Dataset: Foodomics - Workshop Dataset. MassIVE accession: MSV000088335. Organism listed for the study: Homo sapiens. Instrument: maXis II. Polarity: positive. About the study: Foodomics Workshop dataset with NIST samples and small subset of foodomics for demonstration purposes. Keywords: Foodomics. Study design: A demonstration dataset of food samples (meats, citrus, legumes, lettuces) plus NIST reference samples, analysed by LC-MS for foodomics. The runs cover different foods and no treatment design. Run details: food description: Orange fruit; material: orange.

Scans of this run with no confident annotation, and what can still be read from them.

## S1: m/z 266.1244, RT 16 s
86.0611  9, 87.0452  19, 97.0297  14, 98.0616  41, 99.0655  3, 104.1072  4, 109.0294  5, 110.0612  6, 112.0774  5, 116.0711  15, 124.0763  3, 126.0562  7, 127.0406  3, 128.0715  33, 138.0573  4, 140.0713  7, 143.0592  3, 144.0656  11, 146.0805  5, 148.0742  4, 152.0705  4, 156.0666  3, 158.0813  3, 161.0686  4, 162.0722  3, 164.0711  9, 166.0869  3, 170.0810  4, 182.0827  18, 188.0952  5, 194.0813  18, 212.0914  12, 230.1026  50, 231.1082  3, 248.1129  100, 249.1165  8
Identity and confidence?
Likely formula C10H19NO7 ([M+H]+, ion C10H20NO7+).
Ranked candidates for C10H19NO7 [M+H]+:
  1-[(3-carboxypropyl)amino]-1-deoxy-fructofuranose, O=C(O)CCCNCC1(O)OC(CO)C(O)C1O (0.30)
  O=C(O)CCCNCC1(O)OCC(O)C(O)C1O (0.09)
  O=C(O)CCCNC1C(O)OC(CO)C(O)C1O (0.06)
  O=C(O)CCCNCC(=O)C(O)C(O)C(O)CO (0.04)
  O=C(O)CCCNCC1OC(O)(CO)C(O)C1O (0.03)
  other (0.48)
Peaks:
  86.0611 = C4H8NO+
  87.0452 = C4H7O2+
  97.0297 = C5H5O2+
  109.0294 = C6H5O2+
  110.0612 = C6H8NO+
  116.0711 = C5H10NO2+
  126.0562 = C6H8NO2+
  128.0715 = C6H10NO2+
  140.0713 = C7H10NO2+
  144.0656 = C6H10NO3+
  152.0705 = C8H10NO2+
  164.0711 = C9H10NO2+
  182.0827 = C9H12NO3+ loss of CH8O4
  194.0813 = C10H12NO3+ loss of H8O4
  230.1026 = C10H16NO5+ loss of 2 H2O

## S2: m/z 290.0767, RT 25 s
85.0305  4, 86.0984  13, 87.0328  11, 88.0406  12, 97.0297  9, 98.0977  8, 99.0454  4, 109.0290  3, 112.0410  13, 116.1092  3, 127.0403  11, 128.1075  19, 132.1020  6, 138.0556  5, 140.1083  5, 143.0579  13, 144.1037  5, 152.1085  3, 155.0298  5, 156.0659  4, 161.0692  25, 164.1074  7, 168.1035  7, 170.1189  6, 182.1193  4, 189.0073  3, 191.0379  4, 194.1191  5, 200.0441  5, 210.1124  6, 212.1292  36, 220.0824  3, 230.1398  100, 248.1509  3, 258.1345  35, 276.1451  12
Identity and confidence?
Low-mass fragments fit 127.0403 C6H7O3+, 97.0297 C5H5O2+, 88.0406 C3H6NO2+.

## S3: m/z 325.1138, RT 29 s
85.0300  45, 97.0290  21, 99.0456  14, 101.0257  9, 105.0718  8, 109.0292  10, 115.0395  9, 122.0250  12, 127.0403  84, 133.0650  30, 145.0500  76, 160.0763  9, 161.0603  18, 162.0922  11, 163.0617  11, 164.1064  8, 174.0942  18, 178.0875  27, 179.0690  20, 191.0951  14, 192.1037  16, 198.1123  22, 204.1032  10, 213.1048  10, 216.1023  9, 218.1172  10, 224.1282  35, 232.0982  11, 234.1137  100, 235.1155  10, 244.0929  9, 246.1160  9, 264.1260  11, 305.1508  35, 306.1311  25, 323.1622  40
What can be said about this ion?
Ion formula C12H21O10+; adduct and structure open.

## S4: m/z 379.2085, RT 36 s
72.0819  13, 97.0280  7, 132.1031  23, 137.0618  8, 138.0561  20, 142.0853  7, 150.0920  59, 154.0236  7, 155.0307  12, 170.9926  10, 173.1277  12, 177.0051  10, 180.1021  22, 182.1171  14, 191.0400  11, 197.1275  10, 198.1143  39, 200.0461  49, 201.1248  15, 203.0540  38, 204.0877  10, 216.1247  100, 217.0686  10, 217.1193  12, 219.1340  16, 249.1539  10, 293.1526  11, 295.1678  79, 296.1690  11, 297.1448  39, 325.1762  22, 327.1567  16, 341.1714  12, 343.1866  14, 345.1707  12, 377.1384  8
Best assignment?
Likely formula C16H30N2O8 ([M+H]+, ion C16H31N2O8+).
Peaks:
  72.0819 = C4H10N+
  97.0280 = C5H5O2+
  132.1031 = C6H14NO2+
  138.0561 = C7H8NO2+
  150.0920 = C9H12NO+
  155.0307 = C2H7N2O6+
  180.1021 = C10H14NO2+
  198.1143 = C10H16NO3+
  201.1248 = C9H17N2O3+
  204.0877 = C8H14NO5+
  216.1247 = C10H18NO4+
  217.0686 = C4H13N2O8+
  217.1193 = C9H17N2O4+
  219.1340 = C9H19N2O4+
  293.1526 = C15H21N2O4+ loss of CH10O4
  295.1678 = C15H23N2O4+ loss of CH8O4
  297.1448 = C14H21N2O5+ loss of C2H10O3
  325.1762 = C16H25N2O5+ loss of 3 H2O
  327.1567 = C15H23N2O6+ loss of CH8O2
  343.1866 = C16H27N2O6+ loss of 2 H2O

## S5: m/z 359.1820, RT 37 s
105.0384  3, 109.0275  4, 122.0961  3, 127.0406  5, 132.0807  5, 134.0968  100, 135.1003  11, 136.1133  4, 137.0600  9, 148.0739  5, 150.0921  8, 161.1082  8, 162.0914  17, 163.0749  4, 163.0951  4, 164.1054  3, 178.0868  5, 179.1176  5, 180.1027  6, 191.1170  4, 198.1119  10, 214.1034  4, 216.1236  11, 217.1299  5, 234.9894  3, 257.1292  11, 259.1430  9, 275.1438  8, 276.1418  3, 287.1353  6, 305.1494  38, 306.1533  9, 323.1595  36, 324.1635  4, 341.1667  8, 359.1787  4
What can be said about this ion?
Likely formula C16H26N2O7 ([M+H]+, ion C16H27N2O7+).
Ranked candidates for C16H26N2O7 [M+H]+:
  O=Cc1ccc(CO)n1CCCCNCC(=O)C(O)C(O)C(O)CO (in silico) (0.15)
  other (0.85)
Peaks:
  127.0406 = C6H7O3+
  132.0807 = C9H10N+
  134.0968 = C9H12N+
  136.1133 = C9H14N+
  137.0600 = C8H9O2+
  150.0921 = C9H12NO+
  161.1082 = C10H13N2+
  162.0914 = C10H12NO+
  178.0868 = C10H12NO2+
  180.1027 = C10H14NO2+
  216.1236 = C10H18NO4+
  257.1292 = C15H17N2O2+

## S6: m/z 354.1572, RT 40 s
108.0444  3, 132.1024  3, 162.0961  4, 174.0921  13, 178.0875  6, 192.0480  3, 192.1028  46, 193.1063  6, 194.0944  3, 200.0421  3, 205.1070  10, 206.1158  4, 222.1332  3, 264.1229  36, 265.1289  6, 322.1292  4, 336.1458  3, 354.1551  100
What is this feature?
Best ion formula, uncertain: C17H24NO7+.
Peaks:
  108.0444 = C6H6NO+
  132.1024 = C6H14NO2+
  174.0921 = C11H12NO+
  178.0875 = C10H12NO2+
  192.1028 = C11H14NO2+
  322.1292 = C16H20NO6+ loss of CH4O
  336.1458 = C17H22NO6+ loss of H2O
  354.1551 = C17H24NO7+ precursor

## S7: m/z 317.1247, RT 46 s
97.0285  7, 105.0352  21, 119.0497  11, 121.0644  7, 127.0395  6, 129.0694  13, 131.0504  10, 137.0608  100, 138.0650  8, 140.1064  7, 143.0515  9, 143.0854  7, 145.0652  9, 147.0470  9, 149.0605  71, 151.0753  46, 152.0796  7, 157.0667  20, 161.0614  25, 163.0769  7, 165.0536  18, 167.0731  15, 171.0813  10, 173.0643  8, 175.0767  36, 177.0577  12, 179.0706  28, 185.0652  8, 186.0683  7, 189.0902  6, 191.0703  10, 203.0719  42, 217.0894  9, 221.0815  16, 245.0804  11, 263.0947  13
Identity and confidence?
Tentatively Hydroxytyrosol 1-O-glucoside, OCC1OC(OCCc2ccc(O)c(O)c2)C(O)C(O)C1O or a related isomer (C14H20O8, [M+H]+).
Ranked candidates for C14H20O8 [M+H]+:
  Hydroxytyrosol 1-O-glucoside, OCC1OC(OCCc2ccc(O)c(O)c2)C(O)C(O)C1O (0.11)
  other (0.89)
Peaks:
  97.0285 = C5H5O2+
  119.0497 = C8H7O+
  127.0395 = C6H7O3+
  131.0504 = C9H7O+
  137.0608 = C8H9O2+
  143.0854 = C11H11+
  145.0652 = C10H9O+
  149.0605 = C9H9O2+
  151.0753 = C9H11O2+
  161.0614 = C10H9O2+
  163.0769 = C10H11O2+
  171.0813 = C12H11O+
  175.0767 = C11H11O2+
  179.0706 = C10H11O3+
  203.0719 = C12H11O3+
  221.0815 = C12H13O4+ loss of C2H8O4

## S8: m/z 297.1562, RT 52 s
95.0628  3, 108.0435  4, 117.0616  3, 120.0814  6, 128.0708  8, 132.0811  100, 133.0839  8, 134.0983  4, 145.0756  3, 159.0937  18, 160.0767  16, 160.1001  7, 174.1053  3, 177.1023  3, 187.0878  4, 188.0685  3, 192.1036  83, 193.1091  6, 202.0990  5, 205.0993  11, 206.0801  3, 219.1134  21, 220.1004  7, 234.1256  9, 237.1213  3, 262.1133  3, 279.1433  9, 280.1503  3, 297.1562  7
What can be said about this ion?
Best ion formula, uncertain: C13H21N4O4+.
Ranked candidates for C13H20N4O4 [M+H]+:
  COC(=O)C(CCCNC(=N)N)n1c(C=O)ccc1CO (in silico) (0.15)
  other (0.85)
Peaks:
  120.0814 = C8H10N+
  128.0708 = C6H10NO2+
  132.0811 = C9H10N+
  160.0767 = C10H10NO+
  192.1036 = C11H14NO2+
  202.0990 = C11H12N3O+ loss of C2H9NO3
  205.0993 = C11H13N2O2+ loss of C2H8N2O2
  219.1134 = C12H15N2O2+ loss of CH6N2O2
  234.1256 = C12H16N3O2+ loss of CH5NO2
  297.1562 = C13H21N4O4+ precursor

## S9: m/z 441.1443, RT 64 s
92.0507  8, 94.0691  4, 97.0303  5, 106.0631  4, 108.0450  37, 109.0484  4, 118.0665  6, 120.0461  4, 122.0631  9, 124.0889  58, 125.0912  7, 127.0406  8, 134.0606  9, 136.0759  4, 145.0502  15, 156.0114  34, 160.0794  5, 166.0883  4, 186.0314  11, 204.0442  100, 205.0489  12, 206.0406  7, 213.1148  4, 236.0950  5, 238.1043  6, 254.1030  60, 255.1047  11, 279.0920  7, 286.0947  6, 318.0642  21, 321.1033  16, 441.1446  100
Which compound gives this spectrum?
Likely Cc1cc(C)nc(NS(=O)(=O)c2ccc(NC3OC(CO)C(O)C(O)C3O)cc2)n1 (C18H24N4O7S, [M+H]+). Likely class: Benzene and substituted derivatives.
Ranked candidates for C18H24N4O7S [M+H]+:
  Cc1cc(C)nc(NS(=O)(=O)c2ccc(NC3OC(CO)C(O)C(O)C3O)cc2)n1 (0.75)
  other (0.25)
Peaks:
  92.0507 = C6H6N+
  108.0450 = C6H6NO+
  118.0665 = C8H8N+
  127.0406 = C6H7O3+
  134.0606 = C8H8NO+
  136.0759 = C8H10NO+
  145.0502 = C6H9O4+
  156.0114 = C6H6NO2S+
  160.0794 = C7H14NOS+
  213.1148 = C12H13N4+
  238.1043 = C7H16N3O6+
  254.1030 = C12H16NO5+ (*c1ccc(NC2OC(CO)C(O)C(O)C2O)cc1)
  279.0920 = C12H15N4O2S+ (*Nc1ccc(S(=O)(=O)Nc2nc(C)cc(C)n2)cc1)
  286.0947 = C12H16NO7+
  441.1446 = C18H25N4O7S+ precursor

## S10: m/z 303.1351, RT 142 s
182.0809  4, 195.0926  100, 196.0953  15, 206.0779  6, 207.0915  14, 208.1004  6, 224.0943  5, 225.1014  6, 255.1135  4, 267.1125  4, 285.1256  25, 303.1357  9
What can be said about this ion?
[M+H]+ of C16H18N2O4; best candidate, uncertain: Aspergillspin B, OCC(O)C(O)CC(O)c1nccc2c1[nH]c1ccccc12. Likely class: Harmala alkaloids.
Ranked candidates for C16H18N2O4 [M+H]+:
  Aspergillspin B, OCC(O)C(O)CC(O)c1nccc2c1[nH]c1ccccc12 (0.63)
  other (0.37)
Peaks:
  195.0926 = C13H11N2+
  285.1256 = C16H17N2O3+ loss of H2O
  303.1357 = C16H19N2O4+ precursor

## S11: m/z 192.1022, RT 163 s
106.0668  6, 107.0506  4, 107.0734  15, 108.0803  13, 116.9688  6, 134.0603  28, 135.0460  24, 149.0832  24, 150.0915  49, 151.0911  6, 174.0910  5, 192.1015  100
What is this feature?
Best ion formula, uncertain: C11H14NO2+. The call may need more than this one scan.
Peaks:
  107.0506 = C7H7O+ loss of C4H7NO
  107.0734 = C7H9N+•
  134.0603 = C8H8NO+ loss of C3H6O
  150.0915 = C9H12NO+ loss of C2H2O
  192.1015 = C11H14NO2+ precursor

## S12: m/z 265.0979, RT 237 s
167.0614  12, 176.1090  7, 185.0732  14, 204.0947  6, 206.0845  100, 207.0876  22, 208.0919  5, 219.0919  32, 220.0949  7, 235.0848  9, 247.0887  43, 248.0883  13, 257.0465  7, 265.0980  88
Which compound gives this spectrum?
Likely Perlolyrine, OCc1ccc(-c2nccc3c2[nH]c2ccccc23)o1 (C16H12N2O2, [M+H]+).
Ranked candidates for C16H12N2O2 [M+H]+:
  Perlolyrine, OCc1ccc(-c2nccc3c2[nH]c2ccccc23)o1 (0.74)
  other (0.26)
Peaks:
  167.0614 = C11H7N2+ (*c1nccc2c1[nH]c1ccccc12)
  206.0845 = C14H10N2+•
  219.0919 = C15H11N2+ loss of CH2O2
  247.0887 = C16H11N2O+ loss of H2O
  265.0980 = C16H13N2O2+ precursor

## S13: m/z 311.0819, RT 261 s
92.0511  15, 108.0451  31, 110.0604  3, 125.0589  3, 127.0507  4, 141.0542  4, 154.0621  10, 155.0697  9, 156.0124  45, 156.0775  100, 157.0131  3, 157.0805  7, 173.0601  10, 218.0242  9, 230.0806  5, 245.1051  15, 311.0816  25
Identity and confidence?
Likely Sulfadimethoxine, COc1cc(NS(=O)(=O)c2ccc(N)cc2)nc(OC)n1 (C12H14N4O4S, [M+H]+).
Ranked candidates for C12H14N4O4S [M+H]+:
  Sulfadimethoxine, COc1cc(NS(=O)(=O)c2ccc(N)cc2)nc(OC)n1 (0.79)
  sulphamoprine, COc1cc(OC)nc(NS(=O)(=O)c2ccc(N)cc2)n1 (0.09)
  Sulfadoxine, COc1ncnc(NS(=O)(=O)c2ccc(N)cc2)c1OC (0.05)
  other (0.07)
Peaks:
  108.0451 = C6H6NO+
  154.0621 = C6H8N3O2+ (*Nc1cc(OC)nc(OC)n1)
  156.0124 = C6H6NO2S+ (*S(=O)(=O)c1ccc(N)cc1)
  156.0775 = C6H10N3O2+ (*Nc1cc(OC)nc(OC)n1)
  218.0242 = C6H8N3O4S+ (*S(=O)(=O)Nc1cc(OC)nc(OC)n1)
  245.1051 = C12H13N4O2+ loss of H2O2S
  311.0816 = C12H15N4O4S+ precursor

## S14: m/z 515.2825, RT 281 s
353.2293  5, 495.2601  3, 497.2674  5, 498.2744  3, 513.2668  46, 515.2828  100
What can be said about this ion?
Candidate ion formulas, none certain: C21H43N2O12+ (score 0.10, explains 73%). Mass differences fit C6H10O5 to 353.2293.

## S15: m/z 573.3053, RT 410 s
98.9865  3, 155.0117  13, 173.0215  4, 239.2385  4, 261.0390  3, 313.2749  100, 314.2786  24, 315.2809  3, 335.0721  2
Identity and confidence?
Probably LPI 16:0, C25H49O12P, as [M+H]+.
Peaks:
  155.0117 = C3H8O5P+
  239.2385 = C16H31O+
  313.2749 = C19H37O3+

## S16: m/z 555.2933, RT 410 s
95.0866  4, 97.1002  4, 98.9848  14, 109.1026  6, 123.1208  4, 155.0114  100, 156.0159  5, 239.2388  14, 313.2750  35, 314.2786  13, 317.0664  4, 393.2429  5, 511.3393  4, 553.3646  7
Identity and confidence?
Probably LPI 16:0, C25H49O12P, as [M+H-H2O]+.
Peaks:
  95.0866 = C7H11+
  98.9848 = H4O4P+
  109.1026 = C8H13+
  155.0114 = C3H8O5P+
  239.2388 = C16H31O+
  313.2750 = C19H37O3+
  317.0664 = C9H18O10P+
  393.2429 = C19H38O6P+
